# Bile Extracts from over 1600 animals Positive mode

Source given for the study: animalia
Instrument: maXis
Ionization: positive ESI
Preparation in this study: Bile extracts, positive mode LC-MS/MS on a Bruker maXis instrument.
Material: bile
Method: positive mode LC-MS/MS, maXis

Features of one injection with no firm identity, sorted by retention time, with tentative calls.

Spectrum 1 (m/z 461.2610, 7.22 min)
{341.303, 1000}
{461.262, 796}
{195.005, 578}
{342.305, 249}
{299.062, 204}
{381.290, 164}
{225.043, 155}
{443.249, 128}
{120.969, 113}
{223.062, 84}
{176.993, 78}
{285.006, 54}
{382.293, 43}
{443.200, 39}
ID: Composition C21H43NaO7P+; not identified further.

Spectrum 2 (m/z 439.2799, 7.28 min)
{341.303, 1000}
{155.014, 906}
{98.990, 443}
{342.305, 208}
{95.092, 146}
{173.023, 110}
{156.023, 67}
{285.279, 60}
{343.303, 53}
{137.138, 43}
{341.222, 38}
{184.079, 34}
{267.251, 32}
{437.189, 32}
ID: Tentatively the lipid LPA 18:0 (C21H43O7P, [M+H]+).

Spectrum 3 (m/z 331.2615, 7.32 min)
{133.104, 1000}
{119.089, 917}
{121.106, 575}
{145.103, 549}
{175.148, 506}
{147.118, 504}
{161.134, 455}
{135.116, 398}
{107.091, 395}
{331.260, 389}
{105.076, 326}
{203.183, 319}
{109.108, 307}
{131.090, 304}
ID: Composition C22H35O2+; not identified further. Much of the strong signal is not assigned to this ion.

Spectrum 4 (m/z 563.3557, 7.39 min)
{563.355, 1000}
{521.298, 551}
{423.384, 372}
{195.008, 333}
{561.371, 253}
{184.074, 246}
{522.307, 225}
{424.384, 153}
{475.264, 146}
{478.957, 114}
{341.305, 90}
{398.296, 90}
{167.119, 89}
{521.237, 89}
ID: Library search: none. Formula: undetermined.

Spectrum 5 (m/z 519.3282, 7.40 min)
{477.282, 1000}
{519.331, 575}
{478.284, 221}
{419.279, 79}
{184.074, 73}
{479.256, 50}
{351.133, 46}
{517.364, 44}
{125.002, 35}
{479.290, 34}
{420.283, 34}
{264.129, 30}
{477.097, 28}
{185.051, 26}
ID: Tentatively the lipid LPC 16:0 (C24H50NO7P, [M+Na]+). What was isolated is the M+1 isotope of that ion.

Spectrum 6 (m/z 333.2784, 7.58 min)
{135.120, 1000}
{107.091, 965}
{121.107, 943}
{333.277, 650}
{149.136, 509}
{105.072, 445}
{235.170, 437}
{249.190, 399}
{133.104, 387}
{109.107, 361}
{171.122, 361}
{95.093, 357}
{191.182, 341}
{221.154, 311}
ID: Ion formula probably C22H37O2+. Much of the strong signal is not assigned to this ion.

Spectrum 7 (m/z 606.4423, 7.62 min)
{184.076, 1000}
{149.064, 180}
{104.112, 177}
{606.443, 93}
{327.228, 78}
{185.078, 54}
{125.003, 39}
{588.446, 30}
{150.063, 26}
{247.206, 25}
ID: Probably LPC 24:1, C32H64NO7P, as [M+H]+. This ion alone may not settle the call.
Peaks:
  606.443 = precursor
  184.076 = C12H10NO+

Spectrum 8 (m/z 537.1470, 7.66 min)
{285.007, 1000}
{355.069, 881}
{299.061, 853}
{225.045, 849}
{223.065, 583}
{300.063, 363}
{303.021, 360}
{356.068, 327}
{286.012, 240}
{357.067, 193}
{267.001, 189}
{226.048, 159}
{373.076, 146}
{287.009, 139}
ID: Likely siloxane background ion.

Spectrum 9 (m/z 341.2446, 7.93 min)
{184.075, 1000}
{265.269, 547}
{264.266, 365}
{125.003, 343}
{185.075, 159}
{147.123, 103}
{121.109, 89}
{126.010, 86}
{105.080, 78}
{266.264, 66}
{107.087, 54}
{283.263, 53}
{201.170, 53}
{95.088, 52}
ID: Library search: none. Formula: undetermined. Small ions: 147.123 C5H15N4O+, 107.087 C8H11+.

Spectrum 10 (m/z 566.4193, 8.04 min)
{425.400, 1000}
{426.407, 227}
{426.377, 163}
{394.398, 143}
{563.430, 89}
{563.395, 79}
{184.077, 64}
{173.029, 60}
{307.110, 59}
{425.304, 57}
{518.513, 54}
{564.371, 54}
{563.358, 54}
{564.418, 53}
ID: Ion formula probably C29H61NO7P+. Class: Glycerophospholipids.
Peaks:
  425.400 = C27H53O3+
  425.304 = C21H46O6P+
  184.077 = C12H10NO+

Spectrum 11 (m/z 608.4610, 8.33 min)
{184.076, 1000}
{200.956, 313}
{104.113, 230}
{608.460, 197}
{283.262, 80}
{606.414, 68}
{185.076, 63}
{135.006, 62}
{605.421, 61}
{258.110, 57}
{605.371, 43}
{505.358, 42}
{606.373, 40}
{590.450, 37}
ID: C32H67NO7P+; most likely C32H66NO7P as [M+H]+. No structure assigned.
Peaks:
  608.460 = precursor
  283.262 = C18H35O2+
  184.076 = C12H10NO+

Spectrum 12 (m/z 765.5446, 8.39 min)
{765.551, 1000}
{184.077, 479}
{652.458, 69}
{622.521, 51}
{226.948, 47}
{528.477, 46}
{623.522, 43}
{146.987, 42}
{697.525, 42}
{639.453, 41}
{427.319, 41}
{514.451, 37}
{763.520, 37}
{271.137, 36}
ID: Tentatively the lipid SM 38:6;O3 (C43H77N2O7P, [M+H]+). A better scan would help confirm this.
Peaks:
  765.551 = precursor
  697.525 = C39H74N2O6P+ loss of C4H4O
  528.477 = C35H62NO2+
  184.077 = C12H10NO+

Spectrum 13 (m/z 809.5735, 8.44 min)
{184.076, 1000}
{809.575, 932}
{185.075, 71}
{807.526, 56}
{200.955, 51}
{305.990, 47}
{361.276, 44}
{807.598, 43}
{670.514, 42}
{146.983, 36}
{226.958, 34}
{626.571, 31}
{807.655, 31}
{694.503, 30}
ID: Ion formula probably C45H82N2O8P+. A better scan would help confirm this.
Peaks:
  809.575 = precursor
  670.514 = C38H73NO6P+
  184.076 = C12H10NO+

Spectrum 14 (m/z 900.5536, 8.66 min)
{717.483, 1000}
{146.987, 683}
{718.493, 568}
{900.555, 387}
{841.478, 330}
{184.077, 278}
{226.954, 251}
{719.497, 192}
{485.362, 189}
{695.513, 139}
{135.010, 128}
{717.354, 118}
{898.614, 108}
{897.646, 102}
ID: [M+Na]+ of C45H84NO13P; a weak lead is CCCCCC=CCC=CCCCCCCCC(=O)OC(COC(=O)CCCCCCCCCCCCCCC)COP(=O)(O)OCCNCC1(O)OCC(O)C(O)C1O or something close to it. A better scan would help confirm this.
Peaks:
  900.555 = precursor
  841.478 = C42H75NaO13P+ loss of C3H9N
  717.354 = C33H59NaO13P+
  184.077 = C12H10NO+
Chance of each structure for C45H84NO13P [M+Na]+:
  CCCCCC=CCC=CCCCCCCCC(=O)OC(COC(=O)CCCCCCCCCCCCCCC)COP(=O)(O)OCCNCC1(O)OCC(O)C(O)C1O (55%)
  CCCCCC=CCC=CCCCCCCCC(=O)OC(COC(=O)CCCCCCCCCCCCCCC)COP(=O)(O)OCCNC1OC(CO)C(O)C(O)C1O (4%)
  none of these (41%)

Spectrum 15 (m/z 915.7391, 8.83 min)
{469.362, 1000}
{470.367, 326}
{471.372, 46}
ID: Ion formula probably C58H100NaO6+.

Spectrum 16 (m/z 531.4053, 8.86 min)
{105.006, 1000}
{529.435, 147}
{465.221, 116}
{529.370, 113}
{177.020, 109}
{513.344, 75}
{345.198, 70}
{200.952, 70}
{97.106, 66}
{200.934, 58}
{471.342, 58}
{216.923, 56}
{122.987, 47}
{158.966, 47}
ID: Ion formula probably C30H59O5S+. A better scan would help confirm this. Much of the strong signal is not assigned to this ion.

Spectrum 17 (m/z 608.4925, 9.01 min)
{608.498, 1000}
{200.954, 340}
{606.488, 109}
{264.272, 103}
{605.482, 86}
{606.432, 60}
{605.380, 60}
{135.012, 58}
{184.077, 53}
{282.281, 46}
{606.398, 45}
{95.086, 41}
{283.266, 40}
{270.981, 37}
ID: Ion formula probably C38H67NNaO3+. This ion alone may not settle the call.

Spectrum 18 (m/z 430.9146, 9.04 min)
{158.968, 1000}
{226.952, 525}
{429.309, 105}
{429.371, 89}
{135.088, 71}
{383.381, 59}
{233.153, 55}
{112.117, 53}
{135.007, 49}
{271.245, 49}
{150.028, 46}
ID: Likely inorganic or metal-containing ion.

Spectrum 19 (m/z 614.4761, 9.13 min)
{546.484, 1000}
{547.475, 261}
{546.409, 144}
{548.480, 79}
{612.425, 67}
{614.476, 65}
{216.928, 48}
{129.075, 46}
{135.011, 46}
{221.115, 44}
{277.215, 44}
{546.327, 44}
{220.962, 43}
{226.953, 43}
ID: Ion formula probably C36H65NNaO5+. This ion alone may not settle the call.
Peaks:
  614.476 = precursor
  546.409 = C31H57NNaO5+ loss of C5H8

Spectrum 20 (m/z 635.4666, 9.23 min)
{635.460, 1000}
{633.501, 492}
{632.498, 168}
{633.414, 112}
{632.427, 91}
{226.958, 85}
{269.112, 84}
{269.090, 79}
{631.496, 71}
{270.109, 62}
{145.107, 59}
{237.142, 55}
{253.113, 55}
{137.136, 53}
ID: Ion formula probably C34H68O8P+. A better scan would help confirm this.

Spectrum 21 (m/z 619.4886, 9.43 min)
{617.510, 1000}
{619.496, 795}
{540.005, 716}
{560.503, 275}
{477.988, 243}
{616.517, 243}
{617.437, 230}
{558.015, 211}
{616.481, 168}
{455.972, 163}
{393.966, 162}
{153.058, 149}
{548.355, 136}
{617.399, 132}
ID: Ion formula probably C38H67O6+. A better scan would help confirm this. Much of the strong signal is not assigned to this ion.

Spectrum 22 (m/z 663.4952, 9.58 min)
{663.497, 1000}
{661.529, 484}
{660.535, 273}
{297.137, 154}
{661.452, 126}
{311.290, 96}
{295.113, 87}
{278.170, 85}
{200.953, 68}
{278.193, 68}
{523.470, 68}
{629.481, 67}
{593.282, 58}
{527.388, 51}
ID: Ion formula probably C36H72O8P+. A better scan would help confirm this.

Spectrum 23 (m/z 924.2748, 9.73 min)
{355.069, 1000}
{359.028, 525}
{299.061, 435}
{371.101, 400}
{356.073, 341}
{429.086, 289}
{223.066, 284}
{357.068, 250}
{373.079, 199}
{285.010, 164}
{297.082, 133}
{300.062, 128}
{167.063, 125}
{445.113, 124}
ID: Likely siloxane background ion.

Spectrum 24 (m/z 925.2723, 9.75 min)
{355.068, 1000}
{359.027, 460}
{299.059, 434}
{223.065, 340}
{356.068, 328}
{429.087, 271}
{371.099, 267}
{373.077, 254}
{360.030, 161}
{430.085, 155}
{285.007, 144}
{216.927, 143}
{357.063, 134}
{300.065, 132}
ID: Likely siloxane background ion.

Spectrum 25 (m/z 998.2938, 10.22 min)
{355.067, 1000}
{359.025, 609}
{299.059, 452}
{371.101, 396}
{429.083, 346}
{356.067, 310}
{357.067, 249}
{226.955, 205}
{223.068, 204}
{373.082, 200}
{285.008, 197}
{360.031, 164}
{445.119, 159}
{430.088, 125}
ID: Likely siloxane background ion.

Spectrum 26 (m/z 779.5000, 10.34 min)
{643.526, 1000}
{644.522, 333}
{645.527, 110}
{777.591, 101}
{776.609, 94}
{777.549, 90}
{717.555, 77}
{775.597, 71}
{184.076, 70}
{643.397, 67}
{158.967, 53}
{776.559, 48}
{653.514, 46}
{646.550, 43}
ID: Ion formula probably C42H77KO8P+. This ion alone may not settle the call.

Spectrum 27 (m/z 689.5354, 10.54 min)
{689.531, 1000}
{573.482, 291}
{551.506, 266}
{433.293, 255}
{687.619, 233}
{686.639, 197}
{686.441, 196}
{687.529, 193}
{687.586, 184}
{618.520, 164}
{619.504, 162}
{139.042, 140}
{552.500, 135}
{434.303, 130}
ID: Ion formula probably C42H73O7+.

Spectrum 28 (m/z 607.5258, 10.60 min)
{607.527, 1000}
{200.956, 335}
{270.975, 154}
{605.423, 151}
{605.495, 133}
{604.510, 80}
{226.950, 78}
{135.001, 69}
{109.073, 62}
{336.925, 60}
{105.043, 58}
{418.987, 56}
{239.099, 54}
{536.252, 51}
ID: Ion formula probably C38H71O5+. This ion alone may not settle the call.

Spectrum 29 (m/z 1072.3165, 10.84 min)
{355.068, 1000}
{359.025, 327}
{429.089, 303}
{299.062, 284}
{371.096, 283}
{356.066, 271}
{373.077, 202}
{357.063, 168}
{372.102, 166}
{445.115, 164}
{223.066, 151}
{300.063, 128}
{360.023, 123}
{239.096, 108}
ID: Likely siloxane background ion.

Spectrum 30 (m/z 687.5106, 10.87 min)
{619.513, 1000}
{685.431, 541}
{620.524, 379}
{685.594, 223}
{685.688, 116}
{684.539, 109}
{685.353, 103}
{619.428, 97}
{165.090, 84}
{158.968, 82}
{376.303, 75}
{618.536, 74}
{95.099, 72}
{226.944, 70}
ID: Likely inorganic or metal-containing ion. A better scan would help confirm this.

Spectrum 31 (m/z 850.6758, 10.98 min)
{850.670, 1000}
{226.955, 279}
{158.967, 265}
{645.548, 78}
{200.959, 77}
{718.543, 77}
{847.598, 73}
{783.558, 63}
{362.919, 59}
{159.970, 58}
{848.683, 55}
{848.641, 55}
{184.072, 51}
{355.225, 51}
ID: Ion formula probably C48H93NNaO9+. This ion alone may not settle the call.
